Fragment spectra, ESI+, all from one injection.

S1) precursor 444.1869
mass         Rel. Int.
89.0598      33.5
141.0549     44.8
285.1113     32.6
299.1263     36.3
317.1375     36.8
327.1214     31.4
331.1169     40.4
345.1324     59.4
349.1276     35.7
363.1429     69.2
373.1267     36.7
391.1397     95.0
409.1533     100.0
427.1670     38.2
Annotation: C20H30NO10+; most likely C20H26O10 as [M+NH4]+. No structure assigned. Eluted at 4.2 min.

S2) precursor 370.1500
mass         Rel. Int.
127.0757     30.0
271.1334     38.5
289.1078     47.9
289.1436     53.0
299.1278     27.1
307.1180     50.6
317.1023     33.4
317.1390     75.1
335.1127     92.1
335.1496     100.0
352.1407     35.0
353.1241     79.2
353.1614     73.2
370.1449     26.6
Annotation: Composition C17H24NO8+; not identified further. (p = 0.99). Eluted at 4.3 min.
Peak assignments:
- m/z 353.1241 C17H21O8+ (NH3 lost)
- m/z 335.1127 C17H19O7+ (H2O + NH3 lost)
- m/z 317.1023 C17H17O6+ (2 H2O + NH3 lost)
- m/z 307.1180 C16H19O6+ (CH5NO2 lost)
- m/z 289.1078 C16H17O5+ (CH7NO3 lost)
- m/z 127.0757 C7H11O2+

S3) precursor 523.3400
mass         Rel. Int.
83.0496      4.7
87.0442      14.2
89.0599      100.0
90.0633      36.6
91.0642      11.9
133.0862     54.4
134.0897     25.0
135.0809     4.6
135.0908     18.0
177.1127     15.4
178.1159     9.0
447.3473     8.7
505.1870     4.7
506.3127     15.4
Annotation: Mass differences fit NH3 to 506.3127. Fragments with one fitting formula: 133.0862 C6H13O3+, 89.0599 C4H9O2+, 87.0442 C4H7O2+. Formula: undetermined. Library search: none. Eluted at 4.3 min.

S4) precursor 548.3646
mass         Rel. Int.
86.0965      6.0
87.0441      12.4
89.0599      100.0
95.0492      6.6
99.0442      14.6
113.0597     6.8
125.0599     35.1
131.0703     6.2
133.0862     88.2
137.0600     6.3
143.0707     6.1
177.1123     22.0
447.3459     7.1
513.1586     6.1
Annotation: C24H54NO12+; most likely C24H50O12 as [M+NH4]+. No structure assigned. Likely class: Organooxygen compounds. (p = 0.85). Eluted at 4.3 min.
Structure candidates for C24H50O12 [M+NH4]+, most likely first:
- CCOCCOCCOCCOCCOCCOCCOCCOCCOCCOCCOCCO (in silico) 0.13
- none of these 0.87
Peak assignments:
- m/z 177.1123 C8H17O4+
- m/z 143.0707 C7H11O3+
- m/z 137.0600 C8H9O2+
- m/z 133.0862 C6H13O3+
- m/z 131.0703 C6H11O3+
- m/z 125.0599 C7H9O2+
- m/z 113.0597 C6H9O2+
- m/z 99.0442 C5H7O2+
- m/z 95.0492 C6H7O+
- m/z 89.0599 C4H9O2+
- m/z 87.0441 C4H7O2+

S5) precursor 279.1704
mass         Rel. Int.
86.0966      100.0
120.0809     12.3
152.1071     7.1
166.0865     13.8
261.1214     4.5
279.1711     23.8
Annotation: Tentatively H-Leu-Phe-OH, CC(C)CC(N)C(=O)NC(Cc1ccccc1)C(=O)O or a related isomer (C15H22N2O3, [M+H]+). (p = 0.58). Eluted at 4.3 min.
Structure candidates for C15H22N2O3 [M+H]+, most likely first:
- H-Leu-Phe-OH, CC(C)CC(N)C(=O)NC(Cc1ccccc1)C(=O)O 0.22
- H-Ile-Phe, CCC(C)C(N)C(=O)NC(Cc1ccccc1)C(=O)O 0.07
- none of these 0.71
Peak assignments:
- m/z 279.1711 C15H23N2O3+ (precursor)
- m/z 166.0865 C9H12NO2+
- m/z 152.1071 C9H14NO+
- m/z 120.0809 C8H10N+
- m/z 86.0966 C5H12N+

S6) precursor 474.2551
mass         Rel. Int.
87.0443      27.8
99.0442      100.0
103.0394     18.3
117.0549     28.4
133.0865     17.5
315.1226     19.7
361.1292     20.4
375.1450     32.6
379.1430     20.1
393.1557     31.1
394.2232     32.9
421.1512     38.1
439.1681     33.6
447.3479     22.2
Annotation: Tentative composition C19H40NO12+. Some main peaks are unassigned, so the spectrum may be mixed. Eluted at 4.3 min.

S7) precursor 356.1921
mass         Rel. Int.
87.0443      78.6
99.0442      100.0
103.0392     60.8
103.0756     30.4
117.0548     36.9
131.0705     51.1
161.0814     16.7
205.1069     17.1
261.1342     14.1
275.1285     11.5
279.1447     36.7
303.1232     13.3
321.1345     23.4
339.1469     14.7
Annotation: Tentatively O=C(O)CCOCCOCCOCCOCCOCCC(=O)O or a related isomer (C14H26O9, [M+NH4]+). (p = 0.50). Eluted at 4.3 min.
Structure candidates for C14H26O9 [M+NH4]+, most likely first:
- O=C(O)CCOCCOCCOCCOCCOCCC(=O)O 0.11
- none of these 0.89
Peak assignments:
- m/z 279.1447 C12H23O7+ (C2H7NO2 lost)
- m/z 261.1342 C12H21O6+ (C2H9NO3 lost)
- m/z 205.1069 C9H17O5+
- m/z 161.0814 C7H13O4+
- m/z 131.0705 C6H11O3+
- m/z 117.0548 C5H9O3+
- m/z 103.0756 C5H11O2+
- m/z 103.0392 C4H7O3+
- m/z 99.0442 C5H7O2+
- m/z 87.0443 C4H7O2+

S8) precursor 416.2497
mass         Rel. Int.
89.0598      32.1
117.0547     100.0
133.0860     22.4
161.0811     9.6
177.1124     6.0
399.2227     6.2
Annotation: Tentatively COC(=O)COCCOCCOCCOCCOCCOCCOCCO or a related isomer (C17H34O10, [M+NH4]+). Likely class: Carboxylic acids and derivatives. (p = 0.52). Eluted at 4.3 min.
Structure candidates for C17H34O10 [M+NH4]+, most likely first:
- COC(=O)COCCOCCOCCOCCOCCOCCOCCO 0.38
- none of these 0.62
Peak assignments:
- m/z 399.2227 C17H35O10+ (NH3 lost)
- m/z 177.1124 C8H17O4+
- m/z 161.0811 C7H13O4+
- m/z 133.0860 C6H13O3+
- m/z 117.0547 C5H9O3+
- m/z 89.0598 C4H9O2+

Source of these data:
Source given for the study: environmental samples
Instrument: Q Exactive
Setting: coral reef, Moorea
Material: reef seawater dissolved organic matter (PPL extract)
Extract: solid-phase extraction (PPL)
Project: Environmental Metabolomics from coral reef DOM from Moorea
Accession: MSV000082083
